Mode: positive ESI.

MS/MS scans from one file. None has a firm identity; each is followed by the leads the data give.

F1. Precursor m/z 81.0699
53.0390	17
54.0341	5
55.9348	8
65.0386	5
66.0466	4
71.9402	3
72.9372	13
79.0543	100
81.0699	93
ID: Ion formula C6H9+; adduct and structure open.

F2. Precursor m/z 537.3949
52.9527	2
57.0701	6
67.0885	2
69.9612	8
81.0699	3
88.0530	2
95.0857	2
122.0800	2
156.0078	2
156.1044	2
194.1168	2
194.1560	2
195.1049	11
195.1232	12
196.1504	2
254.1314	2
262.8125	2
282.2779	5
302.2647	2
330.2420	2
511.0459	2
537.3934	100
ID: Small ions: 95.0857 C7H11+, 81.0699 C6H9+, 57.0701 C4H9+. No formula scored well. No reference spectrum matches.

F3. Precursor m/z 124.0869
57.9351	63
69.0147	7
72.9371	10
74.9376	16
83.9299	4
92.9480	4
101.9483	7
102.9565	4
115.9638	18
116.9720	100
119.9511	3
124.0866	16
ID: Reads as inorganic or metal-containing ion. Confidence 0.80.

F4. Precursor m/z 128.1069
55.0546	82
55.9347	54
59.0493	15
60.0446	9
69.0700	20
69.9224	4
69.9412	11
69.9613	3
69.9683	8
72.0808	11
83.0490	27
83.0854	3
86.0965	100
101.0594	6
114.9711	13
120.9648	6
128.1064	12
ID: Likely formula C7H13NO ([M+H]+, ion C7H14NO+). Confidence 0.86.
Chance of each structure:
  1-acetylpiperidine, CC(=O)N1CCCCC1 as [M+H]+, p=9%
  2-Aminoheptanoic acid, CCCCCC(N)C(=O)O as [M+H-H2O]+, p=4%
  2-butan-2-ylazetidin-3-one, CCC(C)C1NCC1=O as [M+H]+, p=4%
  other, p=83%
Fragment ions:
  128.1064: C7H14NO+ (precursor)
  86.0965: C5H12N+
  83.0490: C5H7O+
  72.0808: C4H10N+
  69.0700: C5H9+
  60.0446: C2H6NO+
  59.0493: C3H7O+
  55.0546: C4H7+

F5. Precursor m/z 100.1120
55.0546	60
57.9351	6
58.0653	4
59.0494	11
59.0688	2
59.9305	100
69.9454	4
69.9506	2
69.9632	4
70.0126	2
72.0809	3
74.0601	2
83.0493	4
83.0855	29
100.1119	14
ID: Ion formula C6H14N+; adduct and structure open.

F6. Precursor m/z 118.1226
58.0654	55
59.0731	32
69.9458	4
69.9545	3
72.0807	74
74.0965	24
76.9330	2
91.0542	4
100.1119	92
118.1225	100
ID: Tentatively N,N-Diethylethanolamine, CCN(CC)CCO (C6H15NO, [M+H]+). Class: Organonitrogen compounds. Confidence 0.60.
Chance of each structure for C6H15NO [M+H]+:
  N,N-Diethylethanolamine, CCN(CC)CCO, p=60%
  other, p=40%
Fragment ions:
  118.1225: C6H16NO+ (precursor)
  100.1119: C6H14N+
  74.0965: C4H12N+
  72.0807: C4H10N+
  58.0654: C3H8N+

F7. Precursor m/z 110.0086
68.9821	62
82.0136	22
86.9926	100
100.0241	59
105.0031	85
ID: Reads as magnesium adduct ion (MgC3H4NO2+). Confidence 0.97.

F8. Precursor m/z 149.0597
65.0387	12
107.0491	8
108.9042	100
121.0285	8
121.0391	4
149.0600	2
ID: Tentative composition C9H9O2+. This spectrum alone may not be enough to confirm it. Much of the strong signal is not assigned to this ion.

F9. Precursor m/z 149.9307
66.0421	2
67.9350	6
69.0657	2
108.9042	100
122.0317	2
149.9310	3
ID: Reads as inorganic or metal-containing ion. Confidence 0.80.

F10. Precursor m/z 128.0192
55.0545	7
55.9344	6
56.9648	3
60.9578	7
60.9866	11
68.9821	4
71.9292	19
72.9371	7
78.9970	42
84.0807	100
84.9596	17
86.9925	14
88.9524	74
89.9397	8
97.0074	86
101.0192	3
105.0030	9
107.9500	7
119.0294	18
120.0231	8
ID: No formula scored well. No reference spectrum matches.

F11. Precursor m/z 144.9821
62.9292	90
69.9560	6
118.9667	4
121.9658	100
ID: Reads as inorganic or metal-containing ion. Confidence 0.80.

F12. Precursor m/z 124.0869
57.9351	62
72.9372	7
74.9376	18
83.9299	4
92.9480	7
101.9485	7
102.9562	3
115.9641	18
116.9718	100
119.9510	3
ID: Reads as inorganic or metal-containing ion. Confidence 0.80.

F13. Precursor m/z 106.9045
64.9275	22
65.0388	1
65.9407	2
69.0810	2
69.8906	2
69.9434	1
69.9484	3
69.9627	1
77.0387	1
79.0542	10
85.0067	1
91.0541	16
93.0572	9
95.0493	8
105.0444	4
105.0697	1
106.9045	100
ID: No formula scored well. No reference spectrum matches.

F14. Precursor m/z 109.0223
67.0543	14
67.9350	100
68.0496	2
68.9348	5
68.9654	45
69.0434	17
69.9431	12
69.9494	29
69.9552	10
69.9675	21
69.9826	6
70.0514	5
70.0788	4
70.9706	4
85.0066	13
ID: Reads as inorganic or metal-containing ion. Confidence 0.65.

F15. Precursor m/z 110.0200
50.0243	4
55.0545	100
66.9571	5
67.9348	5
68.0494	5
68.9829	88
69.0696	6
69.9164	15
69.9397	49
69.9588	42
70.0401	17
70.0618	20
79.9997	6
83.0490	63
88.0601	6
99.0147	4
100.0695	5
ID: No formula scored well. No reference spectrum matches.

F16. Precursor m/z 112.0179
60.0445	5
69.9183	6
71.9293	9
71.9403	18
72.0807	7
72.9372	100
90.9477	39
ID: Reads as inorganic or metal-containing ion. Confidence 0.65.

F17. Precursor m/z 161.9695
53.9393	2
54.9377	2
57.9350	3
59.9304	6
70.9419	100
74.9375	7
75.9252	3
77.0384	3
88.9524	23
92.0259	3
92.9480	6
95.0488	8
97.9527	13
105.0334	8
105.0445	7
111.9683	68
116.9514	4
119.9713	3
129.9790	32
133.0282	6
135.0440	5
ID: Reads as inorganic or metal-containing ion. Confidence 0.80.

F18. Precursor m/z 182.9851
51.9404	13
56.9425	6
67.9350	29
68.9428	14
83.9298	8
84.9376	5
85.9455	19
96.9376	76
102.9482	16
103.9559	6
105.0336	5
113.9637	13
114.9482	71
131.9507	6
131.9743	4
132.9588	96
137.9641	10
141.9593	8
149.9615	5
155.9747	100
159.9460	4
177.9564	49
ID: Reads as inorganic or metal-containing ion. Confidence 0.80.

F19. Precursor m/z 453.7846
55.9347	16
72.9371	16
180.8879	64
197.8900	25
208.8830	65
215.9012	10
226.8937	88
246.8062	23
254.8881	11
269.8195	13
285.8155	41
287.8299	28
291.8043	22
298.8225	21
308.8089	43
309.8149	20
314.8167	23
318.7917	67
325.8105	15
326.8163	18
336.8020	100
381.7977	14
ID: Reads as inorganic or metal-containing ion. Confidence 0.80.

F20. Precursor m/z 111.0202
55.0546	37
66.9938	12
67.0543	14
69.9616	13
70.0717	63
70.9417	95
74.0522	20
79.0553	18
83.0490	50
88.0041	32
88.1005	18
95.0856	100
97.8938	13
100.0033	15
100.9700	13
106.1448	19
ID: No formula scored well. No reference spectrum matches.

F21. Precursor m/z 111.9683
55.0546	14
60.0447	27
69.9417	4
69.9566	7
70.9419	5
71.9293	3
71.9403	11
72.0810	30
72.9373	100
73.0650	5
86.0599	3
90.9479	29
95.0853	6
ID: No formula scored well. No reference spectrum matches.

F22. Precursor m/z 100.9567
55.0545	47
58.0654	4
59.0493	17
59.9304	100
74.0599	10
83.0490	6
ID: No formula scored well. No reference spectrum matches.
